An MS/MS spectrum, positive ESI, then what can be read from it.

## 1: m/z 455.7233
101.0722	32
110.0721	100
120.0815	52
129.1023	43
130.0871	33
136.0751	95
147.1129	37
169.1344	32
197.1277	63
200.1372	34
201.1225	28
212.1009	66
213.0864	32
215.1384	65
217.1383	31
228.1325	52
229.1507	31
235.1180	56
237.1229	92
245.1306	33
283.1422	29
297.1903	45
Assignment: Fragments with one fitting formula: 169.1344 C9H17N2O+, 147.1129 C6H15N2O2+, 130.0871 C6H12NO2+, 120.0815 C8H10N+. tR 209 s.

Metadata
Sample origin: Mus musculus
Acquired on: maXis 4G
Preparation in this study: Samples extracted with methanol-water (7:3) with sulfadimethoxine internal standard; reverse phase C18 LC-MS on a maXis qTOF, positive electrospray.
Material: caecum
Extract: methanol-water (7:3)
Treatment: vehicle
Title: Bile acids gavage experiment
